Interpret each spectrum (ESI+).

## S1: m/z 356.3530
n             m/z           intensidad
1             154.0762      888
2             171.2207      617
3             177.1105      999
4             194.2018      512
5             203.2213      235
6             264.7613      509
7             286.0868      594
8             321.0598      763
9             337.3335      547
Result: Ion formula C22H46NO2+; adduct and structure open. tR 23.5 min.

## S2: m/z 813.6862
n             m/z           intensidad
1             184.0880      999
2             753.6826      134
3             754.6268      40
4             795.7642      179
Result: Ion C47H94N2O6P+, likely [M+H]+ of C47H93N2O6P; structure open. This scan alone may not settle the call. (p = 0.77). tR 23.5 min.

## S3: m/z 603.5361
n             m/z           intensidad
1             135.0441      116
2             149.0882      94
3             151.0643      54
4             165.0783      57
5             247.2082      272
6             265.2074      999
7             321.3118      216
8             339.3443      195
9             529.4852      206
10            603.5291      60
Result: Ion formula C39H71O4+; adduct and structure open. This scan alone may not settle the call. Some main peaks are unassigned, so the spectrum may be mixed. tR 23.6 min.

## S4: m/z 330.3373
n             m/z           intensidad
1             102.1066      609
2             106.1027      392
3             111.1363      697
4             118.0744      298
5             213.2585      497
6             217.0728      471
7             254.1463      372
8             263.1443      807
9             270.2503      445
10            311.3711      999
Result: Ion formula C20H44NO2+; adduct and structure open. Some main peaks are unassigned, so the spectrum may be mixed. tR 23.6 min.

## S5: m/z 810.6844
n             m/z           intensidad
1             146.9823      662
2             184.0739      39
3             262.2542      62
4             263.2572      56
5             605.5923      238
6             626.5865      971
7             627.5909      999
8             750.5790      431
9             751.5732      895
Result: Best ion formula, uncertain: C48H92NO8+. tR 23.6 min.

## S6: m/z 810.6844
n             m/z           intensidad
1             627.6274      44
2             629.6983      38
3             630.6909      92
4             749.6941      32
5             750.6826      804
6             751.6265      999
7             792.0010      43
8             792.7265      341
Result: Best ion formula, uncertain: C48H92NO8+. This scan alone may not settle the call. tR 23.6 min.

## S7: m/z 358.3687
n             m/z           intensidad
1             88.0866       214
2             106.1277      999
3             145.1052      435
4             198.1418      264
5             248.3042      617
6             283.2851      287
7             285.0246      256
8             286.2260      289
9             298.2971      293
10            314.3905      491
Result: Best ion formula, uncertain: C22H48NO2+. tR 23.6 min.

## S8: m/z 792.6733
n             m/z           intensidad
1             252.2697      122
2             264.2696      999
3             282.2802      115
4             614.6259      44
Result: Likely the lipid HexCer 42:2;O2 (C48H91NO8, [M+H-H2O]+). (p = 0.82). tR 23.7 min.
Fragment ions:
  252.2697 C17H34N+
  264.2696 C18H34N+
  282.2802 C18H36NO+
  614.6259 C42H80NO+

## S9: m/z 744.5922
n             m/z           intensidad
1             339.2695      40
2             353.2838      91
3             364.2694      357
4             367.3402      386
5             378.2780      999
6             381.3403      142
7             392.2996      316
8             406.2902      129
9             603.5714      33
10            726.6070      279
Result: Best ion formula, uncertain: C42H83NO7P+. This scan alone may not settle the call. tR 23.7 min.

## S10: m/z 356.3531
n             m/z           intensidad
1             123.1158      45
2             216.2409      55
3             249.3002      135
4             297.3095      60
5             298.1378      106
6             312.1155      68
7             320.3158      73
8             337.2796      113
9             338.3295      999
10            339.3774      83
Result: Ion formula C22H46NO2+; adduct and structure open. Some main peaks are unassigned, so the spectrum may be mixed. tR 23.7 min.

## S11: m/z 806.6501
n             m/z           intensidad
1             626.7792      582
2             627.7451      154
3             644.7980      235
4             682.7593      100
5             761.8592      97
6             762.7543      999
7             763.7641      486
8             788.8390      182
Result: Ion formula C46H89NNaO8+; adduct and structure open. This ion alone may not settle the call. tR 23.7 min.

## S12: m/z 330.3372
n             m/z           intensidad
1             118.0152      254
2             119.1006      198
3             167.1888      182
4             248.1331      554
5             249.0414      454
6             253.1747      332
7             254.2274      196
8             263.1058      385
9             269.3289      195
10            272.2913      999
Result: Best ion formula, uncertain: C20H44NO2+. Some main peaks are unassigned, so the spectrum may be mixed. tR 23.7 min.

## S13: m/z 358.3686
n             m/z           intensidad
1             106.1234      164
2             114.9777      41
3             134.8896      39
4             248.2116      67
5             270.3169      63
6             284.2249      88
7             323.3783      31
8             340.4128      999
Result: Ion formula C22H48NO2+; adduct and structure open. Some main peaks are unassigned, so the spectrum may be mixed. tR 23.8 min.

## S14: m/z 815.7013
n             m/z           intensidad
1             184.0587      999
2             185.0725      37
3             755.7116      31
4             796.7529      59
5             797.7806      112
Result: Ion formula C47H96N2O6P+; adduct and structure open. This scan alone may not settle the call. tR 23.8 min.

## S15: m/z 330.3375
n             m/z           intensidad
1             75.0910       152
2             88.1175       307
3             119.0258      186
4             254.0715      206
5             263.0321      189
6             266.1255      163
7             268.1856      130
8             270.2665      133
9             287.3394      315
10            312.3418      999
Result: Best ion formula, uncertain: C20H44NO2+. Some main peaks are unassigned, so the spectrum may be mixed. tR 23.9 min.

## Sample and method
Organism or sample type: Homo sapiens
Acquired on: LTQ Orbitrap Velos
Material: cells
Strain: HEK293T
Time: 48 h
Treatment: viral protein orf8 plasmid
Project: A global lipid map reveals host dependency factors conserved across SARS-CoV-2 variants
